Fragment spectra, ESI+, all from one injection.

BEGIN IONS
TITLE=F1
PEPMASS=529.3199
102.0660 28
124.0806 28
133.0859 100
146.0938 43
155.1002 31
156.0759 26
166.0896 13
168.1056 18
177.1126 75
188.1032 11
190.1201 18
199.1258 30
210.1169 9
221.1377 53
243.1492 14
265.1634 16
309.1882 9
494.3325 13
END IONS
Best ion formula, uncertain: C24H49O12+. This ion alone may not settle the call. Confidence 0.73. Elutes at 4.8 min.
Peak formulas, by exact mass: 133.0859 = C6H13O3+; 177.1126 = C8H17O4+; 221.1377 = C10H21O5+; 265.1634 = C12H25O6+

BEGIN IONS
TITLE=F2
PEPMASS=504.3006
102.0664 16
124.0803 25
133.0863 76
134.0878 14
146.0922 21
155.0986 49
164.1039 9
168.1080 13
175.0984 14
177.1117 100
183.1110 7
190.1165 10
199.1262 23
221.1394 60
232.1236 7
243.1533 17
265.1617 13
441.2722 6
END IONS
Fragments with one fitting formula: 133.0863 C6H13O3+. Possible markers: 133.0863 (polyethylene glycol unit). Elutes at 4.3 min.

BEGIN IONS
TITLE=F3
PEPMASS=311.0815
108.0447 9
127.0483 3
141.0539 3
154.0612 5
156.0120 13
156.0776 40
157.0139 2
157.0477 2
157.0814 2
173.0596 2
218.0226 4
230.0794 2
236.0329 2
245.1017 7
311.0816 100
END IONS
[M+H]+ of C12H14N4O4S, probably Sulfadimethoxine, COc1cc(NS(=O)(=O)c2ccc(N)cc2)nc(OC)n1. Class: Benzene and substituted derivatives. Confidence 0.78. Elutes at 4.3 min.
Peak formulas, by exact mass: 108.0447 = C6H6NO+; 141.0539 = C7H9O3+; 154.0612 = C6H8N3O2+ from *Nc1cc(OC)nc(OC)n1; 156.0120 = C6H6NO2S+ from *S(=O)(=O)c1ccc(N)cc1; 156.0776 = C6H10N3O2+ from *Nc1cc(OC)nc(OC)n1; 218.0226 = C6H8N3O4S+ from *S(=O)(=O)Nc1cc(OC)nc(OC)n1; 245.1017 = C12H13N4O2+ loss of H2O2S; 311.0816 = precursor
Candidates for C12H14N4O4S [M+H]+, with the chance of each: Sulfadimethoxine, COc1cc(NS(=O)(=O)c2ccc(N)cc2)nc(OC)n1 (78%); sulphamoprine, COc1cc(OC)nc(NS(=O)(=O)c2ccc(N)cc2)n1 (9%); Sulfadoxine, COc1ncnc(NS(=O)(=O)c2ccc(N)cc2)c1OC (5%); none of these (8%)

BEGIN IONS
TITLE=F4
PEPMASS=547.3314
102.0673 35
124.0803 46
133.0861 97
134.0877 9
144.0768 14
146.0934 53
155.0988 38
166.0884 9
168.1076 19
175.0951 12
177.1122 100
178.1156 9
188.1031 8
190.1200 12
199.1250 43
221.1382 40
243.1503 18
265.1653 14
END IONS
[M+H]+ of C24H50O13, probably dodecaethylene glycol, OCCOCCOCCOCCOCCOCCOCCOCCOCCOCCOCCOCCO. Class: Organooxygen compounds. Confidence 0.81. Elutes at 4.8 min.
Peak formulas, by exact mass: 133.0861 = C6H13O3+ from *CCOCCOCCO; 177.1122 = C8H17O4+ from *CCOCCOCCOCCO; 221.1382 = C10H21O5+ from *CCOCCOCCOCCOCCO; 265.1653 = C12H25O6+ from *CCOCCOCCOCCOCCOCCO
Candidates for C24H50O13 [M+H]+, with the chance of each: dodecaethylene glycol, OCCOCCOCCOCCOCCOCCOCCOCCOCCOCCOCCOCCO (81%); none of these (19%)

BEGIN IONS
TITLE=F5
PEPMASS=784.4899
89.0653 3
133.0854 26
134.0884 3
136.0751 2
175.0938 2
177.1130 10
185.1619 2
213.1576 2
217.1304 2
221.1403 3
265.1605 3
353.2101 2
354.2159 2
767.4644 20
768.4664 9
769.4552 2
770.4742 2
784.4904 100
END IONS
Likely formula C34H70O18 ([M+NH4]+, ion C34H74NO18+). Class: Organooxygen compounds. Confidence 0.77. Elutes at 3.9 min.
Peak formulas, by exact mass: 133.0854 = C6H13O3+; 177.1130 = C8H17O4+; 221.1403 = C13H19NO2+•; 353.2101 = C23H29O3+; 767.4644 = C34H71O18+ loss of NH3; 784.4904 = precursor
Candidates for C34H70O18 [M+NH4]+, with the chance of each: HO-PEG17-OH, OCCOCCOCCOCCOCCOCCOCCOCCOCCOCCOCCOCCOCCOCCOCCOCCOCCO (30%); none of these (70%)

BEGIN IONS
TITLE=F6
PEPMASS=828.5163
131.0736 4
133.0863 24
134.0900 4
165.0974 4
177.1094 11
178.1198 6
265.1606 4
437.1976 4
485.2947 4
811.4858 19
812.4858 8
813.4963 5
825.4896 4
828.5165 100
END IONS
Best ion formula, uncertain: C36H78NO19+. This scan alone may not settle the call. Confidence 0.73. Elutes at 3.9 min.
Peak formulas, by exact mass: 133.0863 = C6H13O3+; 437.1976 = C26H29O6+; 811.4858 = C36H75O19+ loss of NH3; 812.4858 = C35H74NO19+ loss of CH4; 828.5165 = precursor

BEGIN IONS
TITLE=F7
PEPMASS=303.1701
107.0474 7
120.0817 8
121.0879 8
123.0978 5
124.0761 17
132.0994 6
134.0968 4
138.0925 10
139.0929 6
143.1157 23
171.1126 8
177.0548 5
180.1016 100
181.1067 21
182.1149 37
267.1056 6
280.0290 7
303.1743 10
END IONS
Best ion formula, uncertain: C17H23N2O3+. The call may need more than this one scan. Confidence 0.56. Elutes at 3.5 min.
Peak formulas, by exact mass: 120.0817 = C8H10N+; 124.0761 = C7H10NO+; 134.0968 = C9H12N+; 171.1126 = C8H15N2O2+; 177.0548 = C10H9O3+; 180.1016 = C10H14NO2+
Candidates for C17H22N2O3 [M+H]+, with the chance of each: CCC1=C(C)C(=O)NC1=Cc1[nH]c(C)c(CCC(=O)O)c1C (11%); none of these (89%)

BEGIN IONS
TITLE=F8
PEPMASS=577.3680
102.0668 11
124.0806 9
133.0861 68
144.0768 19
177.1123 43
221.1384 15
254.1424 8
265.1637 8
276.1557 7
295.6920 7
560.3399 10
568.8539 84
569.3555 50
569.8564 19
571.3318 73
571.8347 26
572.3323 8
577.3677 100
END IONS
Mass differences fit NH3 to 560.3399. Elutes at 4.1 min.

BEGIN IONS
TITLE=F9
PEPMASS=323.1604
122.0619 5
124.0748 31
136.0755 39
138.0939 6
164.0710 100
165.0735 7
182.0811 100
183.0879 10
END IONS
Best ion formula, uncertain: C16H23N2O5+. Confidence 0.51. Elutes at 3.6 min.
Peak formulas, by exact mass: 124.0748 = C7H10NO+; 136.0755 = C8H10NO+; 164.0710 = C9H10NO2+; 182.0811 = C9H12NO3+

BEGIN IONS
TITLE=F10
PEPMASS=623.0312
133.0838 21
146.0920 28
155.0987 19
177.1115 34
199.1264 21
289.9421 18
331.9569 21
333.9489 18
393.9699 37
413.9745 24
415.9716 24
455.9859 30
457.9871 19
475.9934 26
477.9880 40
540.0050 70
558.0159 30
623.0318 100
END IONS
Fragments with one fitting formula: 146.0920 C5H12N3O2+. Elutes at 4.9 min.

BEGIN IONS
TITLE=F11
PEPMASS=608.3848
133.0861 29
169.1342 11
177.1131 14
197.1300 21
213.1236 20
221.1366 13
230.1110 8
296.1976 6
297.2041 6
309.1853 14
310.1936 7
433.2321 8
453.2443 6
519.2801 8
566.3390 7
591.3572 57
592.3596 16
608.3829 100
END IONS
[M+NH4]+ of C26H54O14; best candidate, uncertain: HO-PEG13-OH, OCCOCCOCCOCCOCCOCCOCCOCCOCCOCCOCCOCCOCCO. Confidence 0.70. Elutes at 3.7 min.
Peak formulas, by exact mass: 133.0861 = C6H13O3+; 177.1131 = C8H17O4+; 297.2041 = C17H29O4+; 309.1853 = C21H25O2+; 310.1936 = C21H26O2+•; 591.3572 = C26H55O14+ loss of NH3; 608.3829 = precursor
Candidates for C26H54O14 [M+NH4]+, with the chance of each: HO-PEG13-OH, OCCOCCOCCOCCOCCOCCOCCOCCOCCOCCOCCOCCOCCO (70%); none of these (30%)

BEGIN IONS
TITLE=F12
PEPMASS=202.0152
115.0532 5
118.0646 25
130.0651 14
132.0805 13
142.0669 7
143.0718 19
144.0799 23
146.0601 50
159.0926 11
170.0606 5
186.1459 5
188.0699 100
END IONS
Unknown. Elutes at 1.4 min.

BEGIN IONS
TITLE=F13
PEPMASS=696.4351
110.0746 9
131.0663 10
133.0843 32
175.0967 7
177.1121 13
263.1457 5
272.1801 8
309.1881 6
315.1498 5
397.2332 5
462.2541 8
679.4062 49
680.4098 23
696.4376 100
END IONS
Best ion formula, uncertain: C30H66NO16+. This scan alone may not settle the call. Elutes at 3.8 min.

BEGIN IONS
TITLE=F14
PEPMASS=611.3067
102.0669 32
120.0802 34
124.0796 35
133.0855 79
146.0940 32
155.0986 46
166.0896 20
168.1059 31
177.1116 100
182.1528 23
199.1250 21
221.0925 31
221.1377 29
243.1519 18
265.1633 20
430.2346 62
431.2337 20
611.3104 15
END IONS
Fragments with one fitting formula: 120.0802 C8H10N+. Possible markers: 120.0802 (phenylalanine immonium). Elutes at 4.8 min.

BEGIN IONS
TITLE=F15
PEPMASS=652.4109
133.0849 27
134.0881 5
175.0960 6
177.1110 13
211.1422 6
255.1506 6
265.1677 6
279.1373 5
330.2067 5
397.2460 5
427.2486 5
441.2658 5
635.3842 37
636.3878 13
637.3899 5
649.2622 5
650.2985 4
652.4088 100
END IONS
[M+NH4]+ of C28H58O15, probably HO-PEG14-OH, OCCOCCOCCOCCOCCOCCOCCOCCOCCOCCOCCOCCOCCOCCO. This scan alone may not settle the call. Confidence 0.72. Elutes at 3.7 min.
Peak formulas, by exact mass: 133.0849 = C6H13O3+ from *CCOCCOCCO; 175.0960 = C8H15O4+; 177.1110 = C8H17O4+ from *CCOCCOCCOCCO; 265.1677 = C15H23NO3+•; 279.1373 = C19H19O2+; 330.2067 = C20H28NO3+; 635.3842 = C28H59O15+ loss of NH3; 652.4088 = precursor
Candidates for C28H58O15 [M+NH4]+, with the chance of each: HO-PEG14-OH, OCCOCCOCCOCCOCCOCCOCCOCCOCCOCCOCCOCCOCCOCCO (72%); none of these (28%)

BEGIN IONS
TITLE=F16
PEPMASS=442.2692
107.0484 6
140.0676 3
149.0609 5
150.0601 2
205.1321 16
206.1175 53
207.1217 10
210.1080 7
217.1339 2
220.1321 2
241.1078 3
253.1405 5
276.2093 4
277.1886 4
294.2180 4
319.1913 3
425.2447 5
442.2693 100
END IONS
Likely formula C25H35N3O4 ([M+H]+, ion C25H36N3O4+). Class: Phenols. Confidence 0.84. Elutes at 3.5 min.
Peak formulas, by exact mass: 107.0484 = C7H7O+; 206.1175 = C12H16NO2+; 217.1339 = C13H17N2O+; 220.1321 = C13H18NO2+; 294.2180 = C16H28N3O2+; 319.1913 = C19H27O4+; 425.2447 = C25H33N2O4+ loss of NH3; 442.2693 = precursor
Candidates for C25H35N3O4 [M+H]+, with the chance of each: NCCCCN(CCCNC(=O)CCc1ccc(O)cc1)C(=O)CCc1ccc(O)cc1 (in silico) (11%); O=C(CCc1ccc(O)cc1)NCCCCNCCCNC(=O)CCc1ccc(O)cc1 (in silico) (5%); none of these (84%)

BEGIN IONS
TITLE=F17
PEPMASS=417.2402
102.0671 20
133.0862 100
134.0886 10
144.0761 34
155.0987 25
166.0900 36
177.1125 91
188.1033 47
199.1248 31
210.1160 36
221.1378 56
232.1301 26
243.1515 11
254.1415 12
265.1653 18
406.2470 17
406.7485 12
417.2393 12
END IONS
Fragments with one fitting formula: 144.0761 C5H10N3O2+. Tentative formulas, best first: C21H38O6P+ 0.42. Elutes at 3.9 min.

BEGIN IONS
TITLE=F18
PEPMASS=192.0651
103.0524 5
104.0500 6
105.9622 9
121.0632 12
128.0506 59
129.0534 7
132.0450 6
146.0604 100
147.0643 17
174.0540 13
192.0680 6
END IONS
Best ion formula, uncertain: C10H10NO3+. The call may need more than this one scan. Confidence 0.67. Elutes at 3.3 min.
Peak formulas, by exact mass: 104.0500 = C7H6N+ loss of C3H4O3; 132.0450 = C8H6NO+ loss of C2H4O2; 146.0604 = C9H8NO+ loss of CH2O2; 174.0540 = C10H8NO2+ loss of H2O
Candidates for C10H9NO3 [M+H]+, with the chance of each: (2-oxo-2,3-dihydro-1H-indol-3-yl)acetic acid, O=C(O)CC1C(O)=Nc2ccccc21 (29%); 5-hydroxyindole-3-acetic acid, O=C(O)Cc1c[nH]c2ccc(O)cc12 (5%); none of these (66%)

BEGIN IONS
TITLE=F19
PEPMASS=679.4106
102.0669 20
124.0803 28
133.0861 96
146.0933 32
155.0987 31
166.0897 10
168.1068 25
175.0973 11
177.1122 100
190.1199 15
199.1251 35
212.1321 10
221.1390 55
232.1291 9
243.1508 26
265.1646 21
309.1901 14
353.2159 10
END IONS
[M+H]+ of C30H62O16; best candidate, uncertain: HO-PEG15-OH, OCCOCCOCCOCCOCCOCCOCCOCCOCCOCCOCCOCCOCCOCCOCCO. Class: Organooxygen compounds. Confidence 0.60. Elutes at 4.7 min.
Peak formulas, by exact mass: 133.0861 = C6H13O3+; 175.0973 = C8H15O4+; 177.1122 = C8H17O4+; 221.1390 = C10H21O5+; 265.1646 = C12H25O6+; 309.1901 = C14H29O7+; 353.2159 = C16H33O8+
Candidates for C30H62O16 [M+H]+, with the chance of each: HO-PEG15-OH, OCCOCCOCCOCCOCCOCCOCCOCCOCCOCCOCCOCCOCCOCCOCCO (60%); none of these (40%)

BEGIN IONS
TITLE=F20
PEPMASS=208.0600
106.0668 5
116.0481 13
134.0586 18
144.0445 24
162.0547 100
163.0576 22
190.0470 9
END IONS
Mass differences fit CH2O2 to 162.0547, CH2O2 + H2O to 144.0445, C2H2O3 to 134.0586. Tentative formulas, best first: C10H10NO4+ 0.94. The first would be C10H9NO4 as [M+H]+. Assuming C10H10NO4+: fragment formulas: 162.0547 C9H8NO2+, 144.0445 C9H6NO+. Elutes at 2.7 min.

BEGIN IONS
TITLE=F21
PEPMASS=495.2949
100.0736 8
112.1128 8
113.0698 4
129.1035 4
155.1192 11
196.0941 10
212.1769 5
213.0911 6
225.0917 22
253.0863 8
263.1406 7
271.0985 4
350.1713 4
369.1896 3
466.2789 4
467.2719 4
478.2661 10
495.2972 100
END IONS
Likely formula C28H38N4O4 ([M+H]+, ion C28H39N4O4+). This scan alone may not settle the call. Confidence 0.81. Elutes at 3.2 min.
Peak formulas, by exact mass: 112.1128 = C7H14N+; 213.0911 = C14H13O2+; 225.0917 = C15H13O2+; 253.0863 = C16H13O3+; 263.1406 = C14H19N2O3+; 271.0985 = C17H11N4+; 350.1713 = C20H22N4O2+•; 495.2972 = precursor

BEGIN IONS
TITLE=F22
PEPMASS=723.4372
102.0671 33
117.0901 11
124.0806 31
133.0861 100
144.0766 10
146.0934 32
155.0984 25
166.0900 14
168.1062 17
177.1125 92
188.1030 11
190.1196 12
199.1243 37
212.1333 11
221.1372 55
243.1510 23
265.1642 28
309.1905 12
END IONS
[M+H]+ of C32H66O17; best candidate, uncertain: HO-PEG16-OH, OCCOCCOCCOCCOCCOCCOCCOCCOCCOCCOCCOCCOCCOCCOCCOCCO. Confidence 0.68. Elutes at 4.7 min.
Peak formulas, by exact mass: 117.0901 = C6H13O2+; 133.0861 = C6H13O3+; 177.1125 = C8H17O4+; 221.1372 = C10H21O5+; 265.1642 = C12H25O6+; 309.1905 = C14H29O7+
Candidates for C32H66O17 [M+H]+, with the chance of each: HO-PEG16-OH, OCCOCCOCCOCCOCCOCCOCCOCCOCCOCCOCCOCCOCCOCCOCCOCCO (68%); none of these (32%)

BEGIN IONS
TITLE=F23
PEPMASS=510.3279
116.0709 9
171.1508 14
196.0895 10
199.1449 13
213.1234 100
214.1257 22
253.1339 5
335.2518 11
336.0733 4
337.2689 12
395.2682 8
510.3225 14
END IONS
Likely CC(C)C(N)C(=O)NC(C(=O)NC(C(=O)N1CCCC1C(=O)N1CCCC1C(=O)O)C(C)C)C(C)C or a close isomer (C25H43N5O6, [M+H]+). Class: Polypeptides. Confidence 0.75. Elutes at 3.2 min.
Peak formulas, by exact mass: 116.0709 = C5H10NO2+; 196.0895 = C14H12O+•; 199.1449 = C10H19N2O2+; 213.1234 = C10H17N2O3+; 253.1339 = C16H17N2O+; 337.2689 = C16H37N2O5+; 510.3225 = precursor
Candidates for C25H43N5O6 [M+H]+, with the chance of each: CC(C)C(N)C(=O)NC(C(=O)NC(C(=O)N1CCCC1C(=O)N1CCCC1C(=O)O)C(C)C)C(C)C (75%); none of these (25%)

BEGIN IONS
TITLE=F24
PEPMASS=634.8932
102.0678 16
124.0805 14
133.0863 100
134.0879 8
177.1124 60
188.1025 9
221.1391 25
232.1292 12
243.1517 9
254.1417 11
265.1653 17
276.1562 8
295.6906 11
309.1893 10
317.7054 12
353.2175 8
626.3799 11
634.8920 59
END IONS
Fragments with one fitting formula: 133.0863 C6H13O3+. Possible markers: 133.0863 (polyethylene glycol unit). Elutes at 4.2 min.

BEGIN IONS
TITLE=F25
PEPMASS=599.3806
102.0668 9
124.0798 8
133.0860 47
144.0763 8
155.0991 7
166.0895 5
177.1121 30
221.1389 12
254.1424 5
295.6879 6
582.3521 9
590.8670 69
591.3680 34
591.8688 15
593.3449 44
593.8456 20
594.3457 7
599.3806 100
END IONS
Mass differences fit NH3 to 582.3521. Fragments with one fitting formula: 144.0763 C5H10N3O2+. Elutes at 4.2 min.

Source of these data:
Species: Homo sapiens
Mass spectrometer: maXis
Study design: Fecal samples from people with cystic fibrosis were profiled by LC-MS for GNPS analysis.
Clinical group: cystic fibrosis
Material: feces
Study: CF Fecal study
MassIVE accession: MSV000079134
